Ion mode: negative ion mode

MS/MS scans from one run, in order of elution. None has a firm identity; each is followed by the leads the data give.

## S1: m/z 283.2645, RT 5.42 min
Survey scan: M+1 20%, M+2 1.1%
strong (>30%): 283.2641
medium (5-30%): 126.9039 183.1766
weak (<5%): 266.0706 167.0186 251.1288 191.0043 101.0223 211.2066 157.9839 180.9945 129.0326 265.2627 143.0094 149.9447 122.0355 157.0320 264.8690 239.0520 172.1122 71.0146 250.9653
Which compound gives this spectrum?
Formula: undetermined. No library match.

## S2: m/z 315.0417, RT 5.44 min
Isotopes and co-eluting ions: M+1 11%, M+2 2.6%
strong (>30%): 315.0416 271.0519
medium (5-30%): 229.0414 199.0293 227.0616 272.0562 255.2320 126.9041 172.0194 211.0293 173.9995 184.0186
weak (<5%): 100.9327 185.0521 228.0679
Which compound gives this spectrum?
Neutral losses: CO2 to 271.0519, C3H2O3 to 229.0414. Ranked ion formulas (unconfirmed): C10H11N4O6S- (69% of fragment height). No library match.

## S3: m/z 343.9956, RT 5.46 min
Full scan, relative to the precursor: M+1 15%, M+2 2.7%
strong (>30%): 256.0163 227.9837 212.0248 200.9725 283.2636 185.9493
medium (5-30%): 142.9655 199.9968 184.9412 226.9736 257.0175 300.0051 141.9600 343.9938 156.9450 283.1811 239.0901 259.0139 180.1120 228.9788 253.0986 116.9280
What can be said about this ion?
Neutral losses: CO2 to 300.0051. Formula: undetermined. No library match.

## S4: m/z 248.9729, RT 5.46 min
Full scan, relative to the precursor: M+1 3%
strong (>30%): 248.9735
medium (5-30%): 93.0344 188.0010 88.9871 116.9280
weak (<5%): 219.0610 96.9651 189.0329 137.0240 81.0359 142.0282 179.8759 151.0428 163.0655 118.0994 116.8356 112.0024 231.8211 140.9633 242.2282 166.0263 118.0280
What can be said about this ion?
Neutral losses: C5H8O4 to 116.9280. Formula: undetermined. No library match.

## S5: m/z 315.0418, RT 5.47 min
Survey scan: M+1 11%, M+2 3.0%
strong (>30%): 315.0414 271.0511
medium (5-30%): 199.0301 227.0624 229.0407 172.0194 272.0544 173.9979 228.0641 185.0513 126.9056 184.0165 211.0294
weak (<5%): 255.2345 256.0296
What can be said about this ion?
Neutral losses: CO2 to 271.0511, C3H2O3 to 229.0407. Ranked ion formulas (unconfirmed): C10H11N4O6S- (84% of fragment height). The first would be C10H12N4O6S as [M-H]-. Under C10H11N4O6S-: main product ions: 271.0511 C9H11N4O4S-, 229.0407 C7H9N4O3S-, 227.0624 C8H11N4O2S-, 173.9979 C4H4N3O3S-, 172.0194 C5H6N3O2S-. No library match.

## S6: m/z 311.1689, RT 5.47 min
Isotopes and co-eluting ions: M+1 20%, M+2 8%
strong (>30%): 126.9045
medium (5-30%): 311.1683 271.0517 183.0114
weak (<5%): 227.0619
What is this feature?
Best ion formula, uncertain: C17H27O3S-. This spectrum alone may not be enough to confirm it. Some main peaks are unassigned, so the spectrum may be mixed.

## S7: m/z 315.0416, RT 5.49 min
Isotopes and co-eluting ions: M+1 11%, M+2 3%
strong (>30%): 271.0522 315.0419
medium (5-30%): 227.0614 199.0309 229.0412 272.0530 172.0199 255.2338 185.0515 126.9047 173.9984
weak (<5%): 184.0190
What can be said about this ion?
Neutral losses: CO2 to 271.0522, C3H2O3 to 229.0412. Ranked ion formulas (unconfirmed): C10H11N4O6S- (76% of fragment height). The first would be C10H12N4O6S as [M-H]-. Under C10H11N4O6S-: fragment formulas: 271.0522 C9H11N4O4S-, 229.0412 C7H9N4O3S-, 227.0614 C8H11N4O2S-, 184.0190 C6H6N3O2S-, 173.9984 C4H4N3O3S-. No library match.

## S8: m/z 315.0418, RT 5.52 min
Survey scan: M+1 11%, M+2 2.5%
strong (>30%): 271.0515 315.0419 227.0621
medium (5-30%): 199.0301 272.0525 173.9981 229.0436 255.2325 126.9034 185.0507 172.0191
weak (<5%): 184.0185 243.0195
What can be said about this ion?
Neutral losses: CO2 to 271.0515. Ranked ion formulas (unconfirmed): C10H11N4O6S- (74% of fragment height). The first would be C10H12N4O6S as [M-H]-. Under C10H11N4O6S-: main product ions: 271.0515 C9H11N4O4S-, 227.0621 C8H11N4O2S-, 185.0507 C6H9N4OS-, 184.0185 C6H6N3O2S-, 173.9981 C4H4N3O3S-, 172.0191 C5H6N3O2S-. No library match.

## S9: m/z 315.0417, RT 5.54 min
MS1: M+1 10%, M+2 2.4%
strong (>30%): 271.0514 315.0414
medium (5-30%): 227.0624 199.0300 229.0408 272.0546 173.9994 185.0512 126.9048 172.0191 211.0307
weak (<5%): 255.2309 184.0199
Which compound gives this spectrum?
Neutral losses: CO2 to 271.0514, C3H2O3 to 229.0408. Ranked ion formulas (unconfirmed): C10H11N4O6S- (78% of fragment height). The first would be C10H12N4O6S as [M-H]-. Under C10H11N4O6S-: main product ions: 271.0514 C9H11N4O4S-, 229.0408 C7H9N4O3S-, 227.0624 C8H11N4O2S-, 211.0307 C7H7N4O2S-, 172.0191 C5H6N3O2S-. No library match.

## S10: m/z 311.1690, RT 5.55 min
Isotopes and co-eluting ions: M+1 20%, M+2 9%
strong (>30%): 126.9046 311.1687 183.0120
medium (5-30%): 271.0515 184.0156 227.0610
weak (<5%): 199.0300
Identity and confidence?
Best ion formula, uncertain: C17H27O3S-. This spectrum alone may not be enough to confirm it. Some main peaks are unassigned, so the spectrum may be mixed.

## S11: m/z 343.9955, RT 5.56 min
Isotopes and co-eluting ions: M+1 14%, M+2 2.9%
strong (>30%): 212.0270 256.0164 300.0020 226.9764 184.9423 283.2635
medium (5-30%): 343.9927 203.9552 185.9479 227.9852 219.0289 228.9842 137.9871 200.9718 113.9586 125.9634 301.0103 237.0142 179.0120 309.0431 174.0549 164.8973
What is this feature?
Neutral losses: CO2 to 300.0020. Formula: undetermined. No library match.

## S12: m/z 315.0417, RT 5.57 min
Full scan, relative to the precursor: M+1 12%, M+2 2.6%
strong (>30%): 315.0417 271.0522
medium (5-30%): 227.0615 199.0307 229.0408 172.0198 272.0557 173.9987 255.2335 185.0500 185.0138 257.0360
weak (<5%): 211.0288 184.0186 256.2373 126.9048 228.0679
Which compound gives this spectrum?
Neutral losses: CO2 to 271.0522, C3H2O3 to 229.0408. Ranked ion formulas (unconfirmed): C10H11N4O6S- (78% of fragment height). The first would be C10H12N4O6S as [M-H]-. Under C10H11N4O6S-: fragments: 271.0522 C9H11N4O4S-, 257.0360 C8H9N4O4S-, 229.0408 C7H9N4O3S-, 227.0615 C8H11N4O2S-, 199.0307 C6H7N4O2S-, 185.0500 C6H9N4OS-, 184.0186 C6H6N3O2S-, 173.9987 C4H4N3O3S-, 172.0198 C5H6N3O2S-. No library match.

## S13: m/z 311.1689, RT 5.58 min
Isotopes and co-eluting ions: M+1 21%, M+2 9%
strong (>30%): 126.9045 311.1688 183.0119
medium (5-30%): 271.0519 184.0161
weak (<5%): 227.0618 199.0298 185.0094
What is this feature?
Best ion formula, uncertain: C17H27O3S-. This spectrum alone may not be enough to confirm it.

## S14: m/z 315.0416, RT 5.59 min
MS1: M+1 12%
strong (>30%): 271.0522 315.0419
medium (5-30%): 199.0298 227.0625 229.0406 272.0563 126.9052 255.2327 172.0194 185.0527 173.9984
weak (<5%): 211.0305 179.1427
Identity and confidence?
Neutral losses: CO2 to 271.0522, C3H2O3 to 229.0406. Ranked ion formulas (unconfirmed): C10H11N4O6S- (73% of fragment height). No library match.

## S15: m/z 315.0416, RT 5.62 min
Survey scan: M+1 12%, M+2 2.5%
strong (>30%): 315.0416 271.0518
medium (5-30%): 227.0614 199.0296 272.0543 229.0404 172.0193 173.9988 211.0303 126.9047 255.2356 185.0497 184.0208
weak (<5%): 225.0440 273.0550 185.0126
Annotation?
Neutral losses: CO2 to 271.0518, C3H2O3 to 229.0404. Ranked ion formulas (unconfirmed): C10H11N4O6S- (79% of fragment height). The first would be C10H12N4O6S as [M-H]-. Under C10H11N4O6S-: peaks explained: 271.0518 C9H11N4O4S-, 229.0404 C7H9N4O3S-, 227.0614 C8H11N4O2S-, 225.0440 C8H9N4O2S-, 185.0497 C6H9N4OS-, 173.9988 C4H4N3O3S-, 172.0193 C5H6N3O2S-. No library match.
